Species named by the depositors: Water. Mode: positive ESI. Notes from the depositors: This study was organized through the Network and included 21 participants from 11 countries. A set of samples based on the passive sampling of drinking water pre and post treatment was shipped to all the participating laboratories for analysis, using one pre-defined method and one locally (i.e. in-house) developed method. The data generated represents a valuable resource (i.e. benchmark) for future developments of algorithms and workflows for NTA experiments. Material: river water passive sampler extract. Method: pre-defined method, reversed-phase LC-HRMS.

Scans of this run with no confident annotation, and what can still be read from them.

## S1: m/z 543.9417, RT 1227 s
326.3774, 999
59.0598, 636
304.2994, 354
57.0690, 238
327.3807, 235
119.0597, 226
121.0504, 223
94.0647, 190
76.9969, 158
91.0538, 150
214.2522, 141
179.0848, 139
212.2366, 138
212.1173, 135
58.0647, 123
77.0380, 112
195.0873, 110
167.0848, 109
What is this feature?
By mass alone: 58.0647 C3H8N+.

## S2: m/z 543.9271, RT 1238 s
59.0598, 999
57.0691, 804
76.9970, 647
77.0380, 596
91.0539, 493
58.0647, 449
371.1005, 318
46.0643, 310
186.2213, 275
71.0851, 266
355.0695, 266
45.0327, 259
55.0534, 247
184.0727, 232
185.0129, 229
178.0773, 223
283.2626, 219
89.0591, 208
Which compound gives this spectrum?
By mass alone: 91.0539 C7H7+, 71.0851 C5H11+, 58.0647 C3H8N+. Often a marker: 91.0539 (benzyl or tropylium); isomers are possible.

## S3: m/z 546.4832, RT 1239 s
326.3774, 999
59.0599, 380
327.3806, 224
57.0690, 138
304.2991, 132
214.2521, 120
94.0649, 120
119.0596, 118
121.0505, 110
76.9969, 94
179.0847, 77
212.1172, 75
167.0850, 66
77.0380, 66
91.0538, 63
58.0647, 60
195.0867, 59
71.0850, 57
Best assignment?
By mass alone: 121.0505 C5H5N4+, 94.0649 C6H8N+.

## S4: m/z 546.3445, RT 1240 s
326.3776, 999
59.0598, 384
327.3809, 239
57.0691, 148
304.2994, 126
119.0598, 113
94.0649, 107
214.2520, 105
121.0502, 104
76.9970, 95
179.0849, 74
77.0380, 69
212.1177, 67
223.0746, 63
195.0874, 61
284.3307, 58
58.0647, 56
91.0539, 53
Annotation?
By mass alone: 94.0649 C6H8N+, 91.0539 C7H7+, 58.0647 C3H8N+.

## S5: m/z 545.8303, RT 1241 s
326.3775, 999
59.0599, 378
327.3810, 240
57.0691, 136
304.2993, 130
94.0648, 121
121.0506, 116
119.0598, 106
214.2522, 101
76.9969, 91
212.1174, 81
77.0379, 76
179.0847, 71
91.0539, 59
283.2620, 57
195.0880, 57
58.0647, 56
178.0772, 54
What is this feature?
By mass alone: 121.0506 C5H5N4+, 94.0648 C6H8N+, 91.0539 C7H7+.

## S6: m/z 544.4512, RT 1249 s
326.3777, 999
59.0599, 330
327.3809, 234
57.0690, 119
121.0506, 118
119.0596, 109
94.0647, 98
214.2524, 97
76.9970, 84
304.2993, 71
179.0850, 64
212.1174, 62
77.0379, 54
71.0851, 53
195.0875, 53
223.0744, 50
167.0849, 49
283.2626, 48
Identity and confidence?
By mass alone: 121.0506 C5H5N4+, 94.0647 C6H8N+, 71.0851 C5H11+.

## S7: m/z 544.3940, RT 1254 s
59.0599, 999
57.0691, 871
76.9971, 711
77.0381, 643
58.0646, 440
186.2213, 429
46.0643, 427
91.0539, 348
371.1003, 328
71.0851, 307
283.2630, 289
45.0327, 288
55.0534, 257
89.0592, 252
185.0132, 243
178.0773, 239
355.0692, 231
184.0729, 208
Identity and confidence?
By mass alone: 91.0539 C7H7+, 71.0851 C5H11+. Often a marker: 91.0539 (benzyl or tropylium); isomers are possible.

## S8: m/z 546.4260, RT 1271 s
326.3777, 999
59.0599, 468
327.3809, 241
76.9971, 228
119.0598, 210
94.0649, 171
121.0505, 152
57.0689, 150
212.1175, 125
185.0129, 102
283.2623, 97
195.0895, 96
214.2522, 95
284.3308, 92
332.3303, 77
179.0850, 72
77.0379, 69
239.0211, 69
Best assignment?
By mass alone: 94.0649 C6H8N+.

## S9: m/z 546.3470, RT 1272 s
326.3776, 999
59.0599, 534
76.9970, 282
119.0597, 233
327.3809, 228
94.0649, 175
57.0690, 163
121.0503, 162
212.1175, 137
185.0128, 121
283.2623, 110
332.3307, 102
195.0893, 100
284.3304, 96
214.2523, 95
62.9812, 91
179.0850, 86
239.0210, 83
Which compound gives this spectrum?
By mass alone: 94.0649 C6H8N+.

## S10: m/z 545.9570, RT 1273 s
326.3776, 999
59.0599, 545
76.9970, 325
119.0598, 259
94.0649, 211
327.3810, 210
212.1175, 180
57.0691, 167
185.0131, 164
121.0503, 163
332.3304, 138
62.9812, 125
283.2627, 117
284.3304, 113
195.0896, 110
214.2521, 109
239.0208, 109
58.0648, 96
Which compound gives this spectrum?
By mass alone: 94.0649 C6H8N+, 58.0648 C3H8N+.

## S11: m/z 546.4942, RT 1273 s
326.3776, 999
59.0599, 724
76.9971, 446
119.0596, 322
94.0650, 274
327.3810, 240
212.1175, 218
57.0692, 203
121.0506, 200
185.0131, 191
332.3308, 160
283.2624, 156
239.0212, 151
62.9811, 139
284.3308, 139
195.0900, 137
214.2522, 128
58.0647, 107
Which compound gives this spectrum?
By mass alone: 121.0506 C5H5N4+, 94.0650 C6H8N+, 58.0647 C3H8N+.

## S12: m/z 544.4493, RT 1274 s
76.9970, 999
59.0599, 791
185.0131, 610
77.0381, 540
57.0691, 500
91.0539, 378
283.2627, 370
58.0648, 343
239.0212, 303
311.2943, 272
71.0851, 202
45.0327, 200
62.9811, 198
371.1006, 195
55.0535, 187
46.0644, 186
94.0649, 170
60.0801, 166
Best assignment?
By mass alone: 91.0539 C7H7+, 71.0851 C5H11+, 58.0648 C3H8N+. Often a marker: 91.0539 (benzyl or tropylium); isomers are possible.

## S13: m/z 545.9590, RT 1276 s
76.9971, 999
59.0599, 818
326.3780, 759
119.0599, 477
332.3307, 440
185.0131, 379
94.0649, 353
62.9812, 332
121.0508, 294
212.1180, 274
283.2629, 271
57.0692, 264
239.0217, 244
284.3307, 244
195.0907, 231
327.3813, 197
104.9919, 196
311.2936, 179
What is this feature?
By mass alone: 121.0508 C5H5N4+, 94.0649 C6H8N+.

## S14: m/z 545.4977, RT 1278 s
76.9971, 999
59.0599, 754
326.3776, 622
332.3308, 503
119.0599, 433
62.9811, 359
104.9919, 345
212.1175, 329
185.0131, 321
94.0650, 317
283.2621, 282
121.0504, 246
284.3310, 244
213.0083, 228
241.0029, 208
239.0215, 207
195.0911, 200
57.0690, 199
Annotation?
By mass alone: 94.0650 C6H8N+.

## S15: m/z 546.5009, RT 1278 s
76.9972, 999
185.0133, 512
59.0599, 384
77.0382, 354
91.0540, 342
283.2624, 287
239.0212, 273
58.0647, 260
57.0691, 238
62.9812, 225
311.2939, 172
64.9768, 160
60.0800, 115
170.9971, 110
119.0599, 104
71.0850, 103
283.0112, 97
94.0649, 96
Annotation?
By mass alone: 94.0649 C6H8N+, 91.0540 C7H7+, 77.0382 C6H5+. Often a marker: 91.0540 (benzyl or tropylium); isomers are possible.

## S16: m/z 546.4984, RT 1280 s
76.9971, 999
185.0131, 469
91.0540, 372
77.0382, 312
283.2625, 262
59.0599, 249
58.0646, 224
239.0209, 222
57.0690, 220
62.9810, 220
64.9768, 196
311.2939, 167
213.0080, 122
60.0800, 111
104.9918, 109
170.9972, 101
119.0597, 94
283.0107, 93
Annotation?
By mass alone: 91.0540 C7H7+, 77.0382 C6H5+. Often a marker: 91.0540 (benzyl or tropylium); isomers are possible.

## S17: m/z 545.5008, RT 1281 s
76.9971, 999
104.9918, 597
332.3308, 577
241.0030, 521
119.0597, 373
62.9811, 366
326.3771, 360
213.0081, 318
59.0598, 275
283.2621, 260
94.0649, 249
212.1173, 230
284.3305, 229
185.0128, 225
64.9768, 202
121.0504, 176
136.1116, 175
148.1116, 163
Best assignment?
By mass alone: 94.0649 C6H8N+.

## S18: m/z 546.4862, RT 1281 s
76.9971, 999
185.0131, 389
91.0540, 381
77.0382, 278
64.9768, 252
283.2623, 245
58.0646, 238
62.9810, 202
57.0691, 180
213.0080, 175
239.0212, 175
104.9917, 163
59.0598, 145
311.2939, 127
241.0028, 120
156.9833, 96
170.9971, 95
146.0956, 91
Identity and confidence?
By mass alone: 91.0540 C7H7+, 77.0382 C6H5+. Often a marker: 91.0540 (benzyl or tropylium); isomers are possible.

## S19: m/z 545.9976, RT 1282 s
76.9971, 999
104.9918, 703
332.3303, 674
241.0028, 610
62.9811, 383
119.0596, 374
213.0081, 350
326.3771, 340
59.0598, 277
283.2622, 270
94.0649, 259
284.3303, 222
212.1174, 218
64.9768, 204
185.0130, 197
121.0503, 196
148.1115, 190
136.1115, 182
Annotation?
By mass alone: 94.0649 C6H8N+.

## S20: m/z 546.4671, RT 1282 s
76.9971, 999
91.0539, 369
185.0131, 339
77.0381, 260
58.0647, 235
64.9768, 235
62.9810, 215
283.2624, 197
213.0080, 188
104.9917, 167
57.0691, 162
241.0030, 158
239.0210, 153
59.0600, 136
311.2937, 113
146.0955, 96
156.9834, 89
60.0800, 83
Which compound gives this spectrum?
By mass alone: 91.0539 C7H7+, 59.0600 C2H7N2+. Often a marker: 91.0539 (benzyl or tropylium); isomers are possible.

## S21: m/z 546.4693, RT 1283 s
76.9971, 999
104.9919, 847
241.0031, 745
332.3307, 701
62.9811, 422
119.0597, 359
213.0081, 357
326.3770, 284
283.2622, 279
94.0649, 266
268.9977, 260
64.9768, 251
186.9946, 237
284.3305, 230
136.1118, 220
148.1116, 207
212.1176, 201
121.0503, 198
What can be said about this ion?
By mass alone: 136.1118 C9H14N+, 94.0649 C6H8N+.

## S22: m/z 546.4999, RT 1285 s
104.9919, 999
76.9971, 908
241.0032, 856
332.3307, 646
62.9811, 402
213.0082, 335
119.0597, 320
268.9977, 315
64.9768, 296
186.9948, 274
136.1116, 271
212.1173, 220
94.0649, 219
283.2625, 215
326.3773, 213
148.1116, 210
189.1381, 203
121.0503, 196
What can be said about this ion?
By mass alone: 94.0649 C6H8N+.

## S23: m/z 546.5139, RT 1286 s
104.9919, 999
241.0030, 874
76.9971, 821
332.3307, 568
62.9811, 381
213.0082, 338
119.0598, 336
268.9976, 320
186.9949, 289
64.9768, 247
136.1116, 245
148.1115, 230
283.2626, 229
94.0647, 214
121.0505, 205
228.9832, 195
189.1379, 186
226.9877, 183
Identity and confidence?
By mass alone: 121.0505 C5H5N4+, 94.0647 C6H8N+.

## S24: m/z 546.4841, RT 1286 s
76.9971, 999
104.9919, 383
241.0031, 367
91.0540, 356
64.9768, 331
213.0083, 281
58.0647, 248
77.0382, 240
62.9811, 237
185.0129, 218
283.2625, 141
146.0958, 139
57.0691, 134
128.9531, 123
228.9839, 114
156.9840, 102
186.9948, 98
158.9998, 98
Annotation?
By mass alone: 91.0540 C7H7+, 77.0382 C6H5+. Often a marker: 91.0540 (benzyl or tropylium); isomers are possible.

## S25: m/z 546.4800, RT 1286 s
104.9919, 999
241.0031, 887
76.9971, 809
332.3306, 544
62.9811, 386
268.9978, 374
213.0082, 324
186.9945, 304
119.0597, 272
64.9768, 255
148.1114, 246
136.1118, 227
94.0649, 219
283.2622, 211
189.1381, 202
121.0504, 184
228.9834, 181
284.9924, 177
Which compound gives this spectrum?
By mass alone: 136.1118 C9H14N+, 94.0649 C6H8N+.
